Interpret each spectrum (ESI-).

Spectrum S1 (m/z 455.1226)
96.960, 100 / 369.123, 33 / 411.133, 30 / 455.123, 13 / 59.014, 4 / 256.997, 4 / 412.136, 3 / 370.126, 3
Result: Ion formula probably C17H27O12S-. Estimated probability 0.51. Energy setting: 27.5.
Fragment ions: 455.123 C17H27O12S- precursor | 411.133 C16H27O10S- (CO2 lost) | 369.123 C14H25O9S- (C3H2O3 lost) | 256.997 C6H9O9S- | 96.960 HO4S- | 59.014 C2H3O2-

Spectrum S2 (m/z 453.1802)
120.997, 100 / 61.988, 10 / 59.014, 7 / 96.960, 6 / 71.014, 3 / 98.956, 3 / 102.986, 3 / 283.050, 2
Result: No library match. Candidate ion formulas, none certain: C19H33O10S- (score 0.25, explains 85%); C20H29N4O6S- (score 0.12, explains 90%). Small ions: 59.014 C2H3O2-. Energy setting: 27.5.

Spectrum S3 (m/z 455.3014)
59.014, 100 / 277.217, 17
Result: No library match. Candidate ion formulas, none certain: C26H39N4O3- (score 0.08, explains 87%). Small ions: 59.014 C2H3O2-. Energy setting: 27.5.

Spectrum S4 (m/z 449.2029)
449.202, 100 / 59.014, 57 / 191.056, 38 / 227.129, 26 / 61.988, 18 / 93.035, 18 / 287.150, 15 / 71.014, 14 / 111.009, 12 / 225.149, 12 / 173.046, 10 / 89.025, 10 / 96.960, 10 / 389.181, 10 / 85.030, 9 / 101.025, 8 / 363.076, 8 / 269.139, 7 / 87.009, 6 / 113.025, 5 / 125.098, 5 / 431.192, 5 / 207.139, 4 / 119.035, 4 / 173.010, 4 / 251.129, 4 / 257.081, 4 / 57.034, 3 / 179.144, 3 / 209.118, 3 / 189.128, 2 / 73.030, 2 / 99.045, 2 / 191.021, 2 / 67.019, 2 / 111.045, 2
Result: Ion formula probably C20H33O11-. Estimated probability 0.90. Energy setting: 27.5.
Fragment ions: 449.202 C20H33O11- precursor | 431.192 C20H31O10- (H2O lost) | 389.181 C18H29O9- (C2H4O2 lost) | 287.150 C14H23O6- | 269.139 C14H21O5- | 251.129 C14H19O4- | 227.129 C12H19O4- | 225.149 C13H21O3- | 209.118 C12H17O3- | 207.139 C13H19O2- | 191.056 C7H11O6- | 189.128 C13H17O- | 179.144 C12H19O- | 173.046 C7H9O5- | 173.010 C6H5O6- | 125.098 C8H13O- | 119.035 C4H7O4- | 113.025 C5H5O3- | 111.009 C5H3O3- | 101.025 C4H5O3- | 99.045 C5H7O2- | 93.035 C6H5O- | 89.025 C3H5O3- | 87.009 C3H3O3- | 85.030 C4H5O2- | 73.030 C3H5O2- | 71.014 C3H3O2- | 59.014 C2H3O2- | 57.034 C3H5O-

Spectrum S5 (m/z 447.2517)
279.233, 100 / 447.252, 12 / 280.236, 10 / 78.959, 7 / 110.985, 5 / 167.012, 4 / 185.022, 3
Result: Tentatively CCCCCC=CCC=CCCCCCCCC(=O)OCC(O)COP(=O)(O)OC or a related isomer (C22H41O7P, [M-H]-). Class: Glycerophospholipids. Estimated probability 0.55. Energy setting: 27.5.
Fragment ions: 447.252 C22H40O7P- precursor | 279.233 C18H31O2- | 167.012 C4H8O5P- | 110.985 CH4O4P- | 78.959 O3P-
Structure candidates for C22H41O7P [M-H]-, most likely first: CCCCCC=CCC=CCCCCCCCC(=O)OCC(O)COP(=O)(O)OC, p=0.55 | CCCCCC=CCC=CCCCCCCCC(=O)OC(CO)COP(=O)(O)OC (in silico), p=0.06 | none of these, p=0.39

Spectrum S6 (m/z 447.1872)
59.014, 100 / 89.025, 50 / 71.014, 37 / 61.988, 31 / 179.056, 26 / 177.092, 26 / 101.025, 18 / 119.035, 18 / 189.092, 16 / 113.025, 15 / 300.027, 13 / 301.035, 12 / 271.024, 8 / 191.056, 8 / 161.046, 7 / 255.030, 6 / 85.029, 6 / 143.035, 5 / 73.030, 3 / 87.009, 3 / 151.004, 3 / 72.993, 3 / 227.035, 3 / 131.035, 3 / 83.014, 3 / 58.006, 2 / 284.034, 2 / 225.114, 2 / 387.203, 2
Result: Ion formula probably C20H31O11-. Estimated probability 0.77. Energy setting: 27.5.
Fragment ions: 191.056 C7H11O6- | 189.092 C12H13O2- | 179.056 C6H11O6- | 177.092 C11H13O2- | 161.046 C6H9O5- | 143.035 C6H7O4- | 119.035 C4H7O4- | 113.025 C5H5O3- | 101.025 C4H5O3- | 89.025 C3H5O3- | 85.029 C4H5O2- | 71.014 C3H3O2- | 59.014 C2H3O2-

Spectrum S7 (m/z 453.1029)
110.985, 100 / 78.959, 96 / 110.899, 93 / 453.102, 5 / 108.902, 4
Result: C13H26O15P-; most likely C13H27O15P as [M-H]-. No structure assigned. Estimated probability 0.79. Energy setting: 27.5.
Fragment ions: 453.102 C13H26O15P- precursor | 110.985 CH4O4P- | 78.959 O3P-

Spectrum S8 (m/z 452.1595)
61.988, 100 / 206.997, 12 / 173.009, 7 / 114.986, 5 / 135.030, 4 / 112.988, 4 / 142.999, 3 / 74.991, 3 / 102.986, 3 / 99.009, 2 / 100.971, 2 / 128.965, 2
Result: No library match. Candidate ion formulas, none certain: C18H30NO10S- (score 0.48, explains 100%). Energy setting: 27.5.

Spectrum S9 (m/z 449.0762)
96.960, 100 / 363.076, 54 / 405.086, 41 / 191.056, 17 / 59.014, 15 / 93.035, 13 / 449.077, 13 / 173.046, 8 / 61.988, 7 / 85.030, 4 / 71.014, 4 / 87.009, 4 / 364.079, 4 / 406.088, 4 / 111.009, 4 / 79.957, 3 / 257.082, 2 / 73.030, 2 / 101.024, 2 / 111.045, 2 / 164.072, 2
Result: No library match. Candidate ion formulas, none certain: C17H21O12S- (score 0.17, explains 90%). Small ions: 93.035 C6H5O-, 59.014 C2H3O2-. Energy setting: 27.5.

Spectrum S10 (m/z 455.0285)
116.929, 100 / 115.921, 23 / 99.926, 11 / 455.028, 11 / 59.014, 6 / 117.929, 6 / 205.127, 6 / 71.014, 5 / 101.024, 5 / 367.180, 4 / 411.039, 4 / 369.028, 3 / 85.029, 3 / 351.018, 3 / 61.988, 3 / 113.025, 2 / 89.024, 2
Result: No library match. No confident formula. Small ions: 71.014 C3H3O2-, 59.014 C2H3O2-. Energy setting: 27.5.

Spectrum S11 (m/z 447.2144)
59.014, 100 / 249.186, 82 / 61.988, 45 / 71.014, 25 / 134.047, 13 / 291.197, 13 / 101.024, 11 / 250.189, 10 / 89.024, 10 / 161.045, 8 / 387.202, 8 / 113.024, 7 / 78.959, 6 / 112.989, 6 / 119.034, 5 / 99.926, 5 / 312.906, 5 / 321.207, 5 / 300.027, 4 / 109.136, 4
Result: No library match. No confident formula. Small ions: 134.047 C5H4N5-, 113.024 C5H5O3-, 101.024 C4H5O3-, 89.024 C3H5O3-, 71.014 C3H3O2-, 59.014 C2H3O2-. Energy setting: 27.5.

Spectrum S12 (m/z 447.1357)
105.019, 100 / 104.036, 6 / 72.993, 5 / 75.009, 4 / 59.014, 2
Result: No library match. Candidate ion formulas, none certain: C16H23N4O11- (score 0.61, explains 95%); C25H20FN2O5- (score 0.39, explains 96%). Top candidate: [M-H]- of C16H24N4O11. Under C16H23N4O11-: fragment formulas: 105.019 C3H5O4-, 104.036 C3H6NO3-, 75.009 C2H3O3-, 72.993 C2HO3-. Energy setting: 27.5.

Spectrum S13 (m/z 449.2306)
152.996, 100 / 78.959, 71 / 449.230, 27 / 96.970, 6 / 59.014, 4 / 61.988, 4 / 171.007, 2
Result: A weak lead: LPA 18:2;O, C21H39O8P, [M-H]-. Estimated probability 0.94. Energy setting: 27.5.
Fragment ions: 449.230 C21H38O8P- precursor | 152.996 C3H6O5P- | 96.970 H2O4P- | 78.959 O3P-

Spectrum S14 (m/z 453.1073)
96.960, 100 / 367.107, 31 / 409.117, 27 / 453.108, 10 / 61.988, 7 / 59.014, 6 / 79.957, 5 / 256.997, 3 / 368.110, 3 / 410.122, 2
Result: C17H25O12S-; most likely C17H26O12S as [M-H]-. No structure assigned. Estimated probability 0.87. Energy setting: 27.5.
Fragment ions: 453.108 C17H25O12S- precursor | 409.117 C16H25O10S- (CO2 lost) | 367.107 C14H23O9S- (C3H2O3 lost) | 96.960 HO4S- | 59.014 C2H3O2-

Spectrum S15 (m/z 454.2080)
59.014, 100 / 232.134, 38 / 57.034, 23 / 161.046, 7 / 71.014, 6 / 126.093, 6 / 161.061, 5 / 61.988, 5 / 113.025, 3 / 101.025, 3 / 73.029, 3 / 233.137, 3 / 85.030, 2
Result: Ion formula probably C22H32NO9-. Estimated probability 0.61. Energy setting: 27.5.
Fragment ions: 232.134 C14H18NO2- | 161.061 C10H9O2- | 161.046 C6H9O5- | 126.093 C7H12NO- | 71.014 C3H3O2- | 59.014 C2H3O2- | 57.034 C3H5O-

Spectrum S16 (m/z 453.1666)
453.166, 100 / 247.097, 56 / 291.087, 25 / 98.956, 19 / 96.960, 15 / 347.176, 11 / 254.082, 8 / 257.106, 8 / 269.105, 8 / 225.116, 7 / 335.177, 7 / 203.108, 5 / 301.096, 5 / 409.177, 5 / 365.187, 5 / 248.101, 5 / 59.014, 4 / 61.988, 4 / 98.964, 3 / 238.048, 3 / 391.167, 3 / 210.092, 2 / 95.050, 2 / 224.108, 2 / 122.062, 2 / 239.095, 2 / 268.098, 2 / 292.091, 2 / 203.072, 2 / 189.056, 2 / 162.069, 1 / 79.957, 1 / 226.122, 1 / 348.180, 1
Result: Ion formula probably C24H25N2O7-. Estimated probability 0.66. Energy setting: 27.5.
Fragment ions: 453.166 C24H25N2O7- precursor | 409.177 C23H25N2O5- (CO2 lost) | 391.167 C23H23N2O4- (CH2O3 lost) | 365.187 C22H25N2O3- (C2O4 lost) | 347.176 C22H23N2O2- | 335.177 C21H23N2O2- | 291.087 C15H15O6- | 269.105 C16H15NO3-• | 257.106 C15H15NO3-• | 254.082 C15H12NO3- | 247.097 C14H15O4- | 225.116 C15H15NO-• | 224.108 C15H14NO- | 210.092 C14H12NO- | 203.108 C13H15O2- | 95.050 C6H7O- | 59.014 C2H3O2-

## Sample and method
Species named by the depositors: Coriandrum sativum
Acquired on: Q Exactive
Title: Reference metabolome of Coriandrum sativum, several tissues, redundant spectra removed
